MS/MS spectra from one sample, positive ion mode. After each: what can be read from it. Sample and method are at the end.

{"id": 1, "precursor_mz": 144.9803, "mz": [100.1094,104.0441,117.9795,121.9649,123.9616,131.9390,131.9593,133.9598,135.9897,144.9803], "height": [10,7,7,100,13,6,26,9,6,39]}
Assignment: Likely inorganic or metal-containing ion. (p = 0.80). It comes off at 12.3 min.

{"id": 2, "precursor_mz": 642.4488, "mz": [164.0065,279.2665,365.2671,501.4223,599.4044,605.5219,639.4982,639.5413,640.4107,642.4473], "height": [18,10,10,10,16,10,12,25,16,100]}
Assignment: Composition C33H66NNaO7P+; not identified further. Another ion of the same compound would help confirm this. It comes off at 12.3 min.

{"id": 3, "precursor_mz": 620.4648, "mz": [257.2094,258.2134,271.2229,350.2430,364.2590,365.2592,380.2196,479.4443,480.4521,620.4659], "height": [100,13,12,7,49,7,12,37,10,63], "assignment": ["C15H29O3+","","","C17H37NO4P+","C18H39NO4P+","","C17H35NO6P+","C31H59O3+","","precursor"]}
Assignment: A weak lead: PE O-28:1, C33H66NO7P, [M+H]+. (p = 0.55). It comes off at 12.3 min.

{"id": 4, "precursor_mz": 642.4475, "mz": [164.0098,279.2736,359.1570,365.2712,479.4431,599.4098,639.5215,640.4022,640.5179,642.4482], "height": [24,9,9,12,9,31,19,14,15,100], "assignment": ["","","C15H29NaO6P+","C22H37O4+","","C31H61NaO7P+","","","","precursor"]}
Assignment: A weak lead: PE O-28:1, C33H66NO7P, [M+Na]+. Another ion of the same compound would help confirm this. (p = 0.60). It comes off at 12.3 min.

{"id": 5, "precursor_mz": 642.4476, "mz": [120.9683,135.1171,399.2410,485.7998,501.4201,599.4072,639.5287,640.3918,640.5222,642.4416], "height": [8,7,6,7,7,26,15,6,12,100], "assignment": ["C2H2O4P+","C10H15+","","","","C31H61NaO7P+","","","","precursor"]}
Assignment: Likely the lipid PE O-28:1 (C33H66NO7P, [M+Na]+). Another ion of the same compound would help confirm this. (p = 0.72). It comes off at 12.3 min.

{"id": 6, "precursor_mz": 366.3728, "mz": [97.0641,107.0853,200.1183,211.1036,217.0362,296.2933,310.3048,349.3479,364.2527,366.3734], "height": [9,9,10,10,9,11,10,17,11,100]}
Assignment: Best ion formula, uncertain: C24H48NO+. It comes off at 12.3 min.

{"id": 7, "precursor_mz": 366.3710, "mz": [83.0841,97.0661,123.1166,135.1172,149.1386,156.1370,310.3078,321.1943,349.3507,366.3716], "height": [20,6,8,7,11,9,7,9,7,100], "assignment": ["C6H11+","C6H9O+","C9H15+","C10H15+","","C9H18NO+","C20H40NO+","","","precursor"]}
Assignment: A weak lead: FA 24:1 amide, C24H47NO, [M+H]+. This scan alone may not settle the call. (p = 0.65). It comes off at 12.4 min.

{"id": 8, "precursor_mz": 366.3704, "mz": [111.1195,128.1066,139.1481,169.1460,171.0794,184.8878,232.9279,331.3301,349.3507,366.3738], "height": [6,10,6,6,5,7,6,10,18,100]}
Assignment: Best ion formula, uncertain: C24H48NO+. This scan alone may not settle the call. It comes off at 12.4 min.

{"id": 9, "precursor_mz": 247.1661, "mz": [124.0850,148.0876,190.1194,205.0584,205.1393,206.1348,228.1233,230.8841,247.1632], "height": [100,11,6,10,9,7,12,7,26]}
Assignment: Best ion formula, uncertain: C12H19N6+. This scan alone may not settle the call. Much of the strong signal is not assigned to this ion. It comes off at 12.5 min.

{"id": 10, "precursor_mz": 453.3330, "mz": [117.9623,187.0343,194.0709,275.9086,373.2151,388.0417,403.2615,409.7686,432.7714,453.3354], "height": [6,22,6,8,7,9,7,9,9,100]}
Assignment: Best ion formula, uncertain: C30H45O3+. This scan alone may not settle the call. It comes off at 12.6 min.

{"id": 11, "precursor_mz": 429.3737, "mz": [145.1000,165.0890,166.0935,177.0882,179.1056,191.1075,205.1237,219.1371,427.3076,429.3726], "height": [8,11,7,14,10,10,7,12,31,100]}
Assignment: Composition C29H49O2+; not identified further. This scan alone may not settle the call. It comes off at 12.7 min.

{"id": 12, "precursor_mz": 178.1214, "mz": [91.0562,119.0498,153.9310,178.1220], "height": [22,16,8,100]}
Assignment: Composition C11H16NO+; not identified further. This scan alone may not settle the call. It comes off at 12.7 min.

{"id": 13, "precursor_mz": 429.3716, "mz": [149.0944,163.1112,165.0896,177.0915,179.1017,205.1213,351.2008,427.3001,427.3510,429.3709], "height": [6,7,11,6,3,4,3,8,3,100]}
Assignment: Best ion formula, uncertain: C29H49O2+. It comes off at 12.7 min.

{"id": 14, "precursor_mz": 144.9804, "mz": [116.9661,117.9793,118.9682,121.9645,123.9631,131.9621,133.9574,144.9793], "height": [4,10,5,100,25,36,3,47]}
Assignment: Likely inorganic or metal-containing ion. (p = 0.80). It comes off at 12.8 min.

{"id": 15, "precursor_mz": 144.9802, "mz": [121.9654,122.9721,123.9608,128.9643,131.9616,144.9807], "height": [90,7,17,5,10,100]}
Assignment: Likely inorganic or metal-containing ion. This scan alone may not settle the call. (p = 0.75). It comes off at 12.8 min.

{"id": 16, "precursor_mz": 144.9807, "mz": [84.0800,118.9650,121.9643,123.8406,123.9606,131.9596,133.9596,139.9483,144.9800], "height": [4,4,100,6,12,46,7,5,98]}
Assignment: Likely inorganic or metal-containing ion. (p = 0.80). It comes off at 12.8 min.

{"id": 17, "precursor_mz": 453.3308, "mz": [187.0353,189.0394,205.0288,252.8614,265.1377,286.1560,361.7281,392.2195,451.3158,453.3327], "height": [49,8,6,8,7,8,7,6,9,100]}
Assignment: Best ion formula, uncertain: C30H45O3+. This scan alone may not settle the call. It comes off at 12.9 min.

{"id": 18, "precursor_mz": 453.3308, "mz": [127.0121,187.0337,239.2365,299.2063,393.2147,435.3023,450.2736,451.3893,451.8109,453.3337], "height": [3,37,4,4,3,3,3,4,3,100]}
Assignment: Best ion formula, uncertain: C30H45O3+. This scan alone may not settle the call. It comes off at 12.9 min.

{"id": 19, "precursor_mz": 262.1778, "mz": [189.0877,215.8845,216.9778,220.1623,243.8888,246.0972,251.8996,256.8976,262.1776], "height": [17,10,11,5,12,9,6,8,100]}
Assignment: Best ion formula, uncertain: C16H24NO2+. This scan alone may not settle the call. It comes off at 12.9 min.

{"id": 20, "precursor_mz": 702.5089, "mz": [263.2293,303.0211,306.2747,379.2256,561.4844,562.4919,607.3888,698.9728,699.4678,702.5073], "height": [13,14,11,10,100,29,14,17,15,39], "assignment": ["","","","","C36H65O4+","C32H69NO4P+","","","",""]}
Assignment: Best ion formula, uncertain: C38H73NO8P+. Class: Glycerophospholipids. (p = 0.81). It comes off at 12.9 min.

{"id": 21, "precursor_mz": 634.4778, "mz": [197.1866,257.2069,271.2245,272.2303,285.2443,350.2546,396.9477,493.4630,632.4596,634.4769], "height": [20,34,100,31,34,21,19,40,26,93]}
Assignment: A weak lead: PE O-29:1, C34H68NO7P, [M+H]+. It comes off at 12.9 min.

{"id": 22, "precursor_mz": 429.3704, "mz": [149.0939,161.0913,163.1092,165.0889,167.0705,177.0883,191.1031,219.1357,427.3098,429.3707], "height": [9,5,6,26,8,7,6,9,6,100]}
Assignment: Best ion formula, uncertain: C29H49O2+. It comes off at 12.9 min.

{"id": 23, "precursor_mz": 476.4080, "mz": [151.0721,165.0521,167.0689,168.0729,192.0741,207.1006,413.3466,431.3521,432.3515,473.3246], "height": [14,9,40,6,5,10,8,100,24,7], "assignment": ["","","C9H11O3+","","","C12H15O3+","","C28H47O3+","C27H46NO3+",""]}
Assignment: Best ion formula, uncertain: C30H54NO3+. This scan alone may not settle the call. (p = 0.67). It comes off at 12.9 min.

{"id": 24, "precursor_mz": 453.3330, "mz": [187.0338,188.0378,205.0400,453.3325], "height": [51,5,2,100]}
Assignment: Best ion formula, uncertain: C30H45O3+. This scan alone may not settle the call. It comes off at 12.9 min.

{"id": 25, "precursor_mz": 641.5113, "mz": [145.0605,237.2226,266.2511,294.2404,295.2430,399.2846,623.4985,637.6901,638.5485,641.5115], "height": [25,59,32,100,26,39,62,24,24,65], "assignment": ["C5H9N2O3+","C16H29O+","","C18H32NO2+","","C21H39N2O5+","C36H67N2O6+","","","precursor"]}
Assignment: Best ion formula, uncertain: C36H69N2O7+. Class: Carboxylic acids and derivatives. (p = 0.76). It comes off at 12.9 min.
Candidates for C36H68N2O7 [M+H]+, with the chance of each: CC(C)CCCCCCCCCCCC(=O)OC(CCCCCCCCCCC(C)C)CC(=O)NCC(=O)NC(CO)C(=O)O: 0.38; Topostin D (D640), CCCCCCCCCCCCCC(CC(=O)NCC(=O)NC(CO)C(=O)O)OC(=O)CCCCCCCCCCCC(C)C: 0.13; NAGlySer 15:0/16:0, CCCCCCCCCCCCCCC(=O)OC(CCCCCCCC)CCCCCCC(=O)NCC(=O)NC(CO)C(=O)O: 0.08; something else: 0.41

{"id": 26, "precursor_mz": 476.4082, "mz": [151.0777,167.0686,189.0883,193.0846,203.1039,207.1046,217.1226,431.3499,432.3582,433.3622], "height": [8,33,7,6,9,13,5,100,25,8], "assignment": ["","C9H11O3+","","C11H13O3+","","","C14H17O2+","C28H47O3+","",""]}
Assignment: Best ion formula, uncertain: C30H54NO3+. This scan alone may not settle the call. (p = 0.76). It comes off at 12.9 min.

{"id": 27, "precursor_mz": 634.4821, "mz": [240.2291,257.2166,258.2088,271.2269,350.2417,364.2598,493.4594,631.5026,632.5919,634.4764], "height": [21,24,19,100,22,55,89,27,21,97], "assignment": ["","","C14H28NO3+","C16H31O3+","C17H37NO4P+","C18H39NO4P+","C32H61O3+","","","precursor"]}
Assignment: Best ion formula, uncertain: C34H69NO7P+. Class: Glycerophospholipids. (p = 0.59). It comes off at 12.9 min.

{"id": 28, "precursor_mz": 476.4086, "mz": [137.0598,151.0741,167.0691,168.0713,221.1110,277.1808,333.2320,431.3518,432.3603,433.3504], "height": [7,7,30,7,10,8,6,100,21,9], "assignment": ["C8H9O2+","C9H11O2+","C9H11O3+","","","C17H25O3+","","C28H47O3+","",""]}
Assignment: Best ion formula, uncertain: C30H54NO3+. This scan alone may not settle the call. (p = 0.76). It comes off at 13.0 min.

{"id": 29, "precursor_mz": 634.4800, "mz": [257.2057,271.2241,285.2399,350.2391,364.2601,493.4625,494.4698,631.4747,632.4773,634.4761], "height": [11,100,29,16,18,13,11,13,20,69], "assignment": ["","C16H31O3+","C17H33O3+","","C18H39NO4P+","C32H61O3+","","","","precursor"]}
Assignment: Likely the lipid PE O-29:1 (C34H68NO7P, [M+H]+). (p = 0.75). It comes off at 13.0 min.

{"id": 30, "precursor_mz": 634.4805, "mz": [257.2115,265.2489,271.2272,272.2353,293.2835,364.2637,378.2776,493.4588,631.5308,634.4796], "height": [35,10,100,16,11,25,13,32,19,35], "assignment": ["C15H29O3+","","C16H31O3+","C19H30N+","C20H37O+","C18H39NO4P+","C19H41NO4P+","C32H61O3+","","precursor"]}
Assignment: C34H69NO7P+; most likely C34H68NO7P as [M+H]+. No structure assigned. Class: Glycerophospholipids. (p = 0.74). It comes off at 13.0 min.

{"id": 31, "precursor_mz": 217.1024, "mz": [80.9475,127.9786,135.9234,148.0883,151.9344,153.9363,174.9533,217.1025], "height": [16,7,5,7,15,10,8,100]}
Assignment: Likely inorganic or metal-containing ion. This scan alone may not settle the call. (p = 0.74). It comes off at 13.1 min.

{"id": 32, "precursor_mz": 556.5295, "mz": [237.2199,254.2458,264.2657,266.2821,284.2928,520.5101,521.5031,538.5195,539.5238,556.5308], "height": [8,9,7,12,42,8,9,53,25,100], "assignment": ["C16H29O+","C16H32NO+","C18H34N+","C18H36N+","C18H38NO+","C34H66NO2+","","C34H68NO3+","","precursor"]}
Assignment: A weak lead: Cer 34:0;O3, C34H69NO4, [M+H]+. (p = 0.52). It comes off at 13.2 min.

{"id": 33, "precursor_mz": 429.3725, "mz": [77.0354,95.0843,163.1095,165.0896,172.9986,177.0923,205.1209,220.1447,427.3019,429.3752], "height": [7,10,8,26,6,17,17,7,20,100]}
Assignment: Best ion formula, uncertain: C29H49O2+. It comes off at 13.2 min.

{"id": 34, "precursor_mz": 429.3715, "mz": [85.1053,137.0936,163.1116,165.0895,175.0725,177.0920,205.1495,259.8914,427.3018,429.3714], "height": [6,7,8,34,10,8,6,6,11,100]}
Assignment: Best ion formula, uncertain: C29H49O2+. It comes off at 13.2 min.

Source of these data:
Source: Mus musculus
Acquired on: maXis
Study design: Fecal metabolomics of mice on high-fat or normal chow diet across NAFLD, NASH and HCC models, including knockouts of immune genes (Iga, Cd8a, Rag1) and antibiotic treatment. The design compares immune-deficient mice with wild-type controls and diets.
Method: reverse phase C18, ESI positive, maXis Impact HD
Genotype: wild type
Strain: C57Bl/6
Extract: ethanol-water (9:1)
Treatment: normal chow diet
Health: NASH,lean, adenomas
Antibiotics: none
Material: feces
Time: 11 months
Dataset: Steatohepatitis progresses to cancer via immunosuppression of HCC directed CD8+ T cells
